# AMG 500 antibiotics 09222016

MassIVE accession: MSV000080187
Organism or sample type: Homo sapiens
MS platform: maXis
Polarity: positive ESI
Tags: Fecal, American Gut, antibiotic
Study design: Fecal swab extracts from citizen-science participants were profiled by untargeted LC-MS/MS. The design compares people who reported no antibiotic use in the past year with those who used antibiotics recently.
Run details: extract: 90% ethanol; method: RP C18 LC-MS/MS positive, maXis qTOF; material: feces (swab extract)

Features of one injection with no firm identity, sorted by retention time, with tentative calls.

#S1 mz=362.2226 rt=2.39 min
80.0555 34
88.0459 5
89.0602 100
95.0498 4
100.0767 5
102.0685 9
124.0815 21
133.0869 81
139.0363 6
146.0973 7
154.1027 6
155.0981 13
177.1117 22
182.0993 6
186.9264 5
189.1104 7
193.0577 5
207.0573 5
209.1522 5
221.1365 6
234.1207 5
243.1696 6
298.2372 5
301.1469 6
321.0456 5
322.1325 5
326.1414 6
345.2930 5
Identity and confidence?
Low-mass fragments fit 146.0973 C10H12N+, 133.0869 C6H13O3+, 89.0602 C4H9O2+. Commonly read as 133.0869 (polyethylene glycol unit), 89.0602 (polyethylene glycol unit), though other structures fit.

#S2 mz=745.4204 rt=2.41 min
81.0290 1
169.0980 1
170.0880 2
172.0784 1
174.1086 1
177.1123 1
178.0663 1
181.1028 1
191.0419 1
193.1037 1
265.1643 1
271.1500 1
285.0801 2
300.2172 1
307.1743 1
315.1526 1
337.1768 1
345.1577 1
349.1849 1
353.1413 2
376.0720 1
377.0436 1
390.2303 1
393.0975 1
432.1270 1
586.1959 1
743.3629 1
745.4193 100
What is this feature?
Ion formula probably C32H66NaO17+. This scan alone may not settle the call.

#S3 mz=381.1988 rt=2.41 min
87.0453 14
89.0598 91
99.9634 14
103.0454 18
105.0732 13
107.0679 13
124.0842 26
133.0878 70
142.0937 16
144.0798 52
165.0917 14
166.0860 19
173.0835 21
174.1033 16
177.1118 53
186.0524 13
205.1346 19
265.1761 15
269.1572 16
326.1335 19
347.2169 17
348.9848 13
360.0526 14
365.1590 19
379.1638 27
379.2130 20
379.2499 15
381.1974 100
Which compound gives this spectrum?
Low-mass fragments fit 89.0598 C4H9O2+, 87.0453 C4H7O2+. Commonly read as 89.0598 (polyethylene glycol unit), though other structures fit.

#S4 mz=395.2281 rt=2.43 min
87.0457 12
89.0601 100 C4H9O2+
90.0638 10
107.0687 7
124.0801 7
133.0864 85 C6H13O3+
134.0947 7
135.0947 5
144.0782 48
149.0609 6 C9H9O2+
155.0993 24
166.0888 14
177.1126 52 C8H17O4+
189.0536 6
210.1151 14
221.1442 11
233.1015 6 C10H17O6+
239.1520 5
254.1895 6
257.1300 7
283.1801 13
309.1890 5
319.0829 7
375.0981 6
393.1497 9
393.2133 13
393.2519 6
393.2960 23
What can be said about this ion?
Ion formula probably C18H35O9+. This scan alone may not settle the call. Estimated probability 0.71.

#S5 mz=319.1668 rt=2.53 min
84.0808 13 C5H10N+
117.0704 12 C9H9+
124.0783 13
134.0604 29 C8H8NO+
135.0683 17 C8H9NO+•
136.0746 9
148.0763 100 C9H10NO+
149.0798 9
161.0676 6
166.0868 79 C9H12NO2+
169.0908 8
174.0925 6 C11H12NO+
177.0739 8
185.0938 7
194.0822 40 C10H12NO3+
195.0844 14
197.0872 8
198.0565 6
231.0898 8
233.0786 7
259.1466 11
273.1629 11
285.1131 6
291.1671 11
301.1151 15
301.1501 22
302.1005 10
303.1069 6
Best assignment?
Likely formula C17H22N2O4 ([M+H]+, ion C17H23N2O4+). This scan alone may not settle the call. Estimated probability 0.81.
Candidates for C17H22N2O4 [M+H]+, with the chance of each: CCc1c(Cc2[nH]c(C(=O)O)c(C)c2CC)[nH]c(C(=O)O)c1C 0.17; not listed 0.83

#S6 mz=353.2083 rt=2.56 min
81.0713 4
83.0874 4
93.0722 10
95.0880 10
109.1034 4
122.0620 4
124.0765 7 C7H10NO+
126.0919 9 C7H12NO+
133.1013 4
136.0775 70
137.0809 5
155.0840 5
159.0709 4
164.0715 100 C9H10NO2+
165.0790 10 C9H11NO2+•
169.1030 5
177.1266 8
182.0815 77 C9H12NO3+
183.0857 14
195.1163 6 C15H15+
197.1208 5
211.0804 4
223.1558 4 C10H23O5+
259.2037 4
269.1851 6 C14H25N2O3+ (C4H4O2 lost)
333.2160 4
351.1741 6
351.2167 6
What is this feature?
Ion formula probably C18H29N2O5+. Estimated probability 0.71.

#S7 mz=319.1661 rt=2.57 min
105.0676 8
107.0490 18 C7H7O+
123.0422 8
124.0743 9
133.0644 49 C9H9O+
134.0627 19
135.0678 8
145.0648 18 C10H9O+
148.0755 59 C9H10NO+
149.0819 15 C6H13O4+
161.0619 25
166.0863 100 C9H12NO2+
179.0710 17 C10H11O3+
194.0818 65 C10H12NO3+
195.0851 11
205.0878 15 C12H13O3+
214.0866 13 C13H12NO2+
215.1236 8
216.1024 9 C13H14NO2+
227.1134 8
258.1171 11
273.1588 27
281.1196 50
282.1173 21
284.0970 8
301.1590 18
302.1026 8
317.0984 12
What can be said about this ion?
Ion formula probably C17H23N2O4+. Estimated probability 0.77.

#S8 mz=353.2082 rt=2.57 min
83.0879 5
96.0856 4
105.0717 3
115.0512 3
119.0874 3
122.0567 3
124.0760 5 C7H10NO+
126.0970 5
135.1193 3
136.0761 70 C8H10NO+
137.0798 8
157.1036 4
164.0717 100 C9H10NO2+
165.0723 6
182.0819 83 C9H12NO3+
183.0788 3
199.1490 4
251.1826 3
259.1984 6
269.1857 6 C14H25N2O3+ (C4H4O2 lost)
287.1997 12
288.1997 7
315.1989 9
351.2189 11
Identity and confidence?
Ion formula probably C18H29N2O5+. Estimated probability 0.71.

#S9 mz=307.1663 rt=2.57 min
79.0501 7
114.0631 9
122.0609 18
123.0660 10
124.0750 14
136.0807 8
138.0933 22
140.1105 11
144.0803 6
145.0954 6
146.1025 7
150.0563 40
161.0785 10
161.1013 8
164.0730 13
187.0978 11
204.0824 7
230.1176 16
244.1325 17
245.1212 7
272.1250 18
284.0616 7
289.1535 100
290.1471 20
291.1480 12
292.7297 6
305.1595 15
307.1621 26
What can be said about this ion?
Ion formula probably C16H23N2O4+. This scan alone may not settle the call.

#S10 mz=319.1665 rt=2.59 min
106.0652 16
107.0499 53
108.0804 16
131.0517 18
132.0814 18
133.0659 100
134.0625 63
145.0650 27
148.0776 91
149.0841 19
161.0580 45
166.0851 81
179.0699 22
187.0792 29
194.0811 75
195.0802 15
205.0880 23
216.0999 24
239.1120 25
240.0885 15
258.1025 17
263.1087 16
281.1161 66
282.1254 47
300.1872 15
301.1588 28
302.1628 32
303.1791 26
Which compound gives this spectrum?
Ion formula C17H23N2O4+; adduct and structure open. This scan alone may not settle the call.

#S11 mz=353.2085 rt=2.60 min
109.1040 4
119.0837 3
135.1167 6 C10H15+
136.0760 36 C8H10NO+
159.0993 5
164.0716 80 C9H10NO2+
165.0746 7
182.0812 100 C9H12NO3+
183.0849 6
251.1780 3
269.1919 4
287.1995 3
335.1407 3
351.1348 4
What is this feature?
Ion formula probably C18H29N2O5+. Estimated probability 0.71.

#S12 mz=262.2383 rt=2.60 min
88.0785 2
102.0933 5
119.0838 2
132.1058 4
141.0865 4
145.0654 2
146.1172 2 C7H16NO2+
157.0205 2
160.0516 2
171.1181 2
172.1612 2
185.0596 2
189.0555 3
200.2020 38 C12H26NO+ (C2H6O2 lost)
201.0501 2
201.2014 7
215.1862 2
216.0989 2
222.0434 2
224.0052 2
225.1285 2
243.1149 2
244.2268 3 C14H30NO2+ (H2O lost)
245.1103 2
262.2383 100 precursor
Identity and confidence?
Likely formula C14H31NO3 ([M+H]+, ion C14H32NO3+). Estimated probability 0.79.

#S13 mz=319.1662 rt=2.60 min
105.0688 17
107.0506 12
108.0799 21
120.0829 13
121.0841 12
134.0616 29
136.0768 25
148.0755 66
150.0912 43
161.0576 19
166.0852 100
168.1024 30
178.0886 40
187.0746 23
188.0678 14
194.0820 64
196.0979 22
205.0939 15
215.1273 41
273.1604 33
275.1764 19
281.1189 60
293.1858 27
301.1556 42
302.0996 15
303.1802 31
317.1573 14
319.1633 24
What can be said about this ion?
Likely formula C17H22N2O4 ([M+H]+, ion C17H23N2O4+).

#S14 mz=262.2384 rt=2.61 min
81.0709 2 C6H9+
82.0644 2 C5H8N+
88.0770 7
93.0719 2
95.0133 2
100.0750 2 C5H10NO+
102.0918 6 C5H12NO+
107.0462 2
125.0979 2
133.1030 2
135.0688 2
158.9125 2
159.0756 2
169.0135 1
183.9148 2
187.1304 3
188.0177 2
189.0510 2
192.1055 2
199.1286 2
200.2011 19 C12H26NO+ (C2H6O2 lost)
201.0514 1
201.2132 1
233.1619 1
235.0584 2
244.2307 2
260.2241 1
262.2380 100 precursor
What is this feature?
Likely formula C14H31NO3 ([M+H]+, ion C14H32NO3+). Estimated probability 0.81.

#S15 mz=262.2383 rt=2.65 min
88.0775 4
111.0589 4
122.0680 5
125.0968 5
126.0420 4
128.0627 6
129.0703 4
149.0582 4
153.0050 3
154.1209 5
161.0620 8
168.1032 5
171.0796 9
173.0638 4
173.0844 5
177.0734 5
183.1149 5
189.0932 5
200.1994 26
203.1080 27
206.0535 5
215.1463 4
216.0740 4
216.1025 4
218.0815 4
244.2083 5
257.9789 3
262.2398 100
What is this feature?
Ion formula probably C14H32NO3+. This scan alone may not settle the call.

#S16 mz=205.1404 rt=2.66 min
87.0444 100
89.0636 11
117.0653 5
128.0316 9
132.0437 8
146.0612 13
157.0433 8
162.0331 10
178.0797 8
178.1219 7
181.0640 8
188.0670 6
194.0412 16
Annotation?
No confident match or formula.

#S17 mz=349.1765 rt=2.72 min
93.0708 9 C7H9+
138.0923 8 C8H12NO+
169.0910 7
170.1018 6
171.1068 6
183.0907 8
186.1237 8
200.1077 10 C13H14NO+
201.1067 7
211.1330 6 C12H19O3+
212.1079 10 C14H14NO+
214.1106 9
215.0861 8 C17H11+
215.1290 7 C11H19O4+
228.0995 8
229.1333 23 C14H17N2O+
241.0979 12
243.1120 16 C14H15N2O2+
255.1698 6
257.1290 52 C15H17N2O2+ (C3H8O3 lost)
258.1324 13
271.1534 6 C14H23O5+ (C4H2N2 lost)
283.1043 7
285.1240 38 C16H17N2O3+ (C2H8O2 lost)
286.1271 9
301.1149 14
303.1344 100 C16H19N2O4+ (C2H6O lost)
304.1362 15
Annotation?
Ion formula probably C18H25N2O5+. Estimated probability 0.54.

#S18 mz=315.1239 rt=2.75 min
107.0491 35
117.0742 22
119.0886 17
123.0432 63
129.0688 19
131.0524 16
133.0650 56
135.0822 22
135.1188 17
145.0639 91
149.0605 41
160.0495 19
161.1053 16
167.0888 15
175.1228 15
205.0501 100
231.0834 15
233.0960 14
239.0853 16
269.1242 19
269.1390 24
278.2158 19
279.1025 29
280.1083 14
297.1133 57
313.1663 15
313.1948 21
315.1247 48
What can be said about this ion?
Likely formula C18H18O5 ([M+H]+, ion C18H19O5+).

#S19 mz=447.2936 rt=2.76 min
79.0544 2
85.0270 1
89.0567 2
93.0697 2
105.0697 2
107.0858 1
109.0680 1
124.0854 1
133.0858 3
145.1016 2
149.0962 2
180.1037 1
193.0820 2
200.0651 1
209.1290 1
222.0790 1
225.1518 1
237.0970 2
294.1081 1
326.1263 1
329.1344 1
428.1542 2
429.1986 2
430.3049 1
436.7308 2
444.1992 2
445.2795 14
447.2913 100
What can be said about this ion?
Ion formula probably C21H44NaO8+. Another ion of the same compound would help confirm this.
